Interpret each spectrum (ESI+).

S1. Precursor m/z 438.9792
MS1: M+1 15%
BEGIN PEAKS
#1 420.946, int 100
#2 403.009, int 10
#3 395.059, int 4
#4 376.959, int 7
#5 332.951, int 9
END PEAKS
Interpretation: Reads as inorganic or metal-containing ion. A better scan would help confirm this. Estimated probability 0.78. Observed at 948 s. Collision energy 35.

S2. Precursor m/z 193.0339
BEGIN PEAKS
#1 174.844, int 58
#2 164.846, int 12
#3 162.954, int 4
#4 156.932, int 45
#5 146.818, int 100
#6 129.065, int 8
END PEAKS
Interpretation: Reads as inorganic or metal-containing ion. Estimated probability 0.65. The spectrum may be mixed. Observed at 953 s. Collision energy 35.

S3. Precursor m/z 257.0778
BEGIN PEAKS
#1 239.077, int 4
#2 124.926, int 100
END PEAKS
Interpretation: Composition C8H18O7P+; not identified further. A better scan would help confirm this. Some main peaks are unassigned, so the spectrum may be mixed. The spectrum may be mixed. Observed at 958 s. Collision energy 35.

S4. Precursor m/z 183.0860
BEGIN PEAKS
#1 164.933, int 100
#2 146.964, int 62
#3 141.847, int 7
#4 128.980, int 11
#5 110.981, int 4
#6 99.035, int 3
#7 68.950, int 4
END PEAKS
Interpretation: Best ion formula, uncertain: C6H15O6+. Some main peaks are unassigned, so the spectrum may be mixed. The spectrum may be mixed. Observed at 962 s. Collision energy 35.

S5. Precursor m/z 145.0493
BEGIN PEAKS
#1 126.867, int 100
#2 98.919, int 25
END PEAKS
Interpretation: Best ion formula, uncertain: C6H9O4+. A better scan would help confirm this. Some main peaks are unassigned, so the spectrum may be mixed. Observed at 1005 s. Collision energy 35.

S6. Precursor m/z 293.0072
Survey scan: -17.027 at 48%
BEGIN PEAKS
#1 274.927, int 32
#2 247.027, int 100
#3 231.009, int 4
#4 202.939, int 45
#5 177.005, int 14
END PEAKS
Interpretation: Reads as inorganic or metal-containing ion. A better scan would help confirm this. Estimated probability 0.78. Observed at 1014 s. Collision energy 35.

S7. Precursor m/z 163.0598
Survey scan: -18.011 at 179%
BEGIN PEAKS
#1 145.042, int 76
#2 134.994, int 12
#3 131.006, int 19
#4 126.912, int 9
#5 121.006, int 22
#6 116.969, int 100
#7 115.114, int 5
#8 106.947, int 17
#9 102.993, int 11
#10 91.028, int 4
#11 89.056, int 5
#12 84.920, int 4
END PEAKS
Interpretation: Best ion formula, uncertain: C6H11O5+. Another ion of the same compound would help confirm this. Some main peaks are unassigned, so the spectrum may be mixed. Observed at 1018 s. Collision energy 35.

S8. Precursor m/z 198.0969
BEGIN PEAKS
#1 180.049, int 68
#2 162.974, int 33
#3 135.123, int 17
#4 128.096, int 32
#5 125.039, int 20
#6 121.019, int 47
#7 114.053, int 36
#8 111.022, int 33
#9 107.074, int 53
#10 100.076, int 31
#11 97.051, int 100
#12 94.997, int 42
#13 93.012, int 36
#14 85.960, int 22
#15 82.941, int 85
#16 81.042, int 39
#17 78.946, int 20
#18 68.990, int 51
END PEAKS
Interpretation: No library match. No formula scored well. The spectrum may be mixed. Observed at 1031 s. Collision energy 35.

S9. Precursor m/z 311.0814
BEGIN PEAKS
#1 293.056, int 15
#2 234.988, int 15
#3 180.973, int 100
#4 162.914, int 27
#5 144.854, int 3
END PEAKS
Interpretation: Best ion formula, uncertain: C12H15N4O4S+. A better scan would help confirm this. Observed at 1045 s. Collision energy 35.

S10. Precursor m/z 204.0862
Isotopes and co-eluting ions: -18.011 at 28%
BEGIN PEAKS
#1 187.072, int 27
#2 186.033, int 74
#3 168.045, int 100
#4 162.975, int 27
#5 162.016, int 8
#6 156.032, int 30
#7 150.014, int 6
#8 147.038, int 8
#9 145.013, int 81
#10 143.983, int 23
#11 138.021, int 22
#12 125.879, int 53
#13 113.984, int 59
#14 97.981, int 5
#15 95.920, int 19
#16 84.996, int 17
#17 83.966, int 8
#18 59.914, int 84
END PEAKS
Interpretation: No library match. No formula scored well. Neutral losses: C3H9N to 145.013. Observed at 1063 s. Collision energy 35.

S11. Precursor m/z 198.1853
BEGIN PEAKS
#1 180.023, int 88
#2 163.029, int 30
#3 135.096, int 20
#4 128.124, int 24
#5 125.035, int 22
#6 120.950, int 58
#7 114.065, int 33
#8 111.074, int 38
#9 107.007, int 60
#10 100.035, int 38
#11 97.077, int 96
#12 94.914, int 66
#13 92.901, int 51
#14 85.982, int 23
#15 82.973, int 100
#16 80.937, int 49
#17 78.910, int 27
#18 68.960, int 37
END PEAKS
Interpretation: Best ion formula, uncertain: C12H24NO+. Some main peaks are unassigned, so the spectrum may be mixed. Observed at 1076 s. Collision energy 35.

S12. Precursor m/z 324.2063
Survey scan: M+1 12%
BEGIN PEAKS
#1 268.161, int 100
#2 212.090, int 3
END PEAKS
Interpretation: Best ion formula, uncertain: C20H26N3O+. A better scan would help confirm this. Some main peaks are unassigned, so the spectrum may be mixed. Observed at 1101 s. Collision energy 35.

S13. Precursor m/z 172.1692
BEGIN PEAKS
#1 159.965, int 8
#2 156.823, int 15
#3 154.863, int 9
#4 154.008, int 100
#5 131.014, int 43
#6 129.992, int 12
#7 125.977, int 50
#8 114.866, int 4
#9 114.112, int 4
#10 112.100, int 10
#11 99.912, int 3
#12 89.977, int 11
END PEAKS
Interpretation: Best ion formula, uncertain: C10H22NO+. Some main peaks are unassigned, so the spectrum may be mixed. The spectrum may be mixed. Observed at 1107 s. Collision energy 35.

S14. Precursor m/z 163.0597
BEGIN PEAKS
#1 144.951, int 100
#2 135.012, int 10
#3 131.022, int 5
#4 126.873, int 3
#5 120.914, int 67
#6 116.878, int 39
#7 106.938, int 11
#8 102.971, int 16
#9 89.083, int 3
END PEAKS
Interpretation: Composition C6H11O5+; not identified further. A better scan would help confirm this. Some main peaks are unassigned, so the spectrum may be mixed. The spectrum may be mixed. Observed at 1120 s. Collision energy 35.

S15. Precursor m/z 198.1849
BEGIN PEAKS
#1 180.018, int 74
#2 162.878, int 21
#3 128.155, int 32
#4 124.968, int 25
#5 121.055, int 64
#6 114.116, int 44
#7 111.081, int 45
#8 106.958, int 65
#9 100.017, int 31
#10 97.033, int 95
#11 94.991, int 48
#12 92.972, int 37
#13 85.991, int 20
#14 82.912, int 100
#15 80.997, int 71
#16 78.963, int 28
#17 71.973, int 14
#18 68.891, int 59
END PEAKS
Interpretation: Best ion formula, uncertain: C12H24NO+. Some main peaks are unassigned, so the spectrum may be mixed. The spectrum may be mixed. Observed at 1120 s. Collision energy 35.

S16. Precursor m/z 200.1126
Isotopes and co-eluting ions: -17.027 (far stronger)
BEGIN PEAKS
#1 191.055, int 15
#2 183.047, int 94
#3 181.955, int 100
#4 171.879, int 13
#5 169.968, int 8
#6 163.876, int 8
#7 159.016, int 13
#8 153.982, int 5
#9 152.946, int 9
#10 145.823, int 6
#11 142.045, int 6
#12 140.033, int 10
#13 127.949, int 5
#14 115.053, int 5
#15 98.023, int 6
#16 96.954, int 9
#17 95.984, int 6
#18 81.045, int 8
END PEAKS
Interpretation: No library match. No formula scored well. Observed at 1128 s. Collision energy 35.

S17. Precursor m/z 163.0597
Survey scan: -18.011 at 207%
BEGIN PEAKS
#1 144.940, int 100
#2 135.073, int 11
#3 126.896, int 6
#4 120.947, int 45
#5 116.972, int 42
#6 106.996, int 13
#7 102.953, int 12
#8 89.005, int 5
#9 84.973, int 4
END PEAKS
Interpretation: Best ion formula, uncertain: C6H11O5+. A better scan would help confirm this. Some main peaks are unassigned, so the spectrum may be mixed. Observed at 1151 s. Collision energy 35.

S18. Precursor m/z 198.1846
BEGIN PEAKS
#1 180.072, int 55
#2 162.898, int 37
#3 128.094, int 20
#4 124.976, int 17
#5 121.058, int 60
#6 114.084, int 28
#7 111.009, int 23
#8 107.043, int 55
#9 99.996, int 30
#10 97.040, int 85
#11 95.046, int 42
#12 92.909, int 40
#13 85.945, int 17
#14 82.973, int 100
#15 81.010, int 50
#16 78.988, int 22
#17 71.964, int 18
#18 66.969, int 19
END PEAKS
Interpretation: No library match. No formula scored well. Observed at 1155 s. Collision energy 35.

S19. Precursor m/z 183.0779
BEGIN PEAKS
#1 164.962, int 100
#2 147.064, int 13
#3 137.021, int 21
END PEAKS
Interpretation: Best ion formula, uncertain: C6H16O4P+. Some main peaks are unassigned, so the spectrum may be mixed. The spectrum may be mixed. Observed at 1173 s. Collision energy 35.

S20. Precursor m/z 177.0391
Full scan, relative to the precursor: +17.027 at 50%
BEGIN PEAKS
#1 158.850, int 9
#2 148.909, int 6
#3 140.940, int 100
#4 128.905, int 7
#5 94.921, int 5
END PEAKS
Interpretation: Best ion formula, uncertain: C6H9O6+. Some main peaks are unassigned, so the spectrum may be mixed. Observed at 1180 s. Collision energy 35.

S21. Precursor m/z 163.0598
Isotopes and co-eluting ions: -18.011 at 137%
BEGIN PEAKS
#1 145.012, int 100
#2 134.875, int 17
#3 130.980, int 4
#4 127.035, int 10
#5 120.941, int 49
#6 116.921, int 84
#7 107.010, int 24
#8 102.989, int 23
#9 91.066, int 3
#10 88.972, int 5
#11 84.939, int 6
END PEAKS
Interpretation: Best ion formula, uncertain: C6H11O5+. A better scan would help confirm this. Some main peaks are unassigned, so the spectrum may be mixed. Observed at 1186 s. Collision energy 35.

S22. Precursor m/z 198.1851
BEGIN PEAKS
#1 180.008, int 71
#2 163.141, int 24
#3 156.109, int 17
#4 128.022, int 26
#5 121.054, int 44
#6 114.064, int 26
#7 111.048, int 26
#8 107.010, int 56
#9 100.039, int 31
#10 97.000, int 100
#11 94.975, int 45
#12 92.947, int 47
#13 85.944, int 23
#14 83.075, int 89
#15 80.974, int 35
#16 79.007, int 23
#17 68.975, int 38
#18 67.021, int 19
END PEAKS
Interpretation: Best ion formula, uncertain: C12H24NO+. Some main peaks are unassigned, so the spectrum may be mixed. The spectrum may be mixed. Observed at 1188 s. Collision energy 35.

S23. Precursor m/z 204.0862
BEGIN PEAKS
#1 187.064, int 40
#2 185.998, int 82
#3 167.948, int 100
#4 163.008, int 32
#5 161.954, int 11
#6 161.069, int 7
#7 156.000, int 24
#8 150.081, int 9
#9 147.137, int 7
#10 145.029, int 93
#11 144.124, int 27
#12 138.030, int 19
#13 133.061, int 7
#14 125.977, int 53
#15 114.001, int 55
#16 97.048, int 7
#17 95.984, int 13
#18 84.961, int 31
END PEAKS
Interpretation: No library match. No formula scored well. Observed at 1198 s. Collision energy 35.

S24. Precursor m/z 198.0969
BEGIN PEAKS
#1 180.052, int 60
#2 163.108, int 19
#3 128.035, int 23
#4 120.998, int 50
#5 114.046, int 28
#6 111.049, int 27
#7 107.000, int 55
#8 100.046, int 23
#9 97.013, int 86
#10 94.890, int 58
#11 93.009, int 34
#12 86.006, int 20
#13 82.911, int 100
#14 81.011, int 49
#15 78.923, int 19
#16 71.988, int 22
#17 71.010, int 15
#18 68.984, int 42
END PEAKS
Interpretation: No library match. No formula scored well. The spectrum may be mixed. Observed at 1211 s. Collision energy 35.

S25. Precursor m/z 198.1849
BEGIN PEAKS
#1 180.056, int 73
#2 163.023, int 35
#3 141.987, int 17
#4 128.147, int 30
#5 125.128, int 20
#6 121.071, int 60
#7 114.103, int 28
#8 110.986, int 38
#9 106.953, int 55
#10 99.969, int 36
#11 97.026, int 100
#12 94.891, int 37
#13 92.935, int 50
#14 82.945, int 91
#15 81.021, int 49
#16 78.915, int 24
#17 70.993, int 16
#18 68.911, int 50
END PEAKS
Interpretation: Best ion formula, uncertain: C12H24NO+. Some main peaks are unassigned, so the spectrum may be mixed. The spectrum may be mixed. Observed at 1224 s. Collision energy 35.

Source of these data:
Listed for the study as a whole: Petroselinum crispum, blank sample
MS platform: LTQ-FT (Thermo Fisher Scientific)
Sample metadata: organism: Petroselinum crispum; tissue: shoot; cultivar: Paramount; treatment: greenhouse grown, 15N labeled
Study: LC-MS analysis of parsley
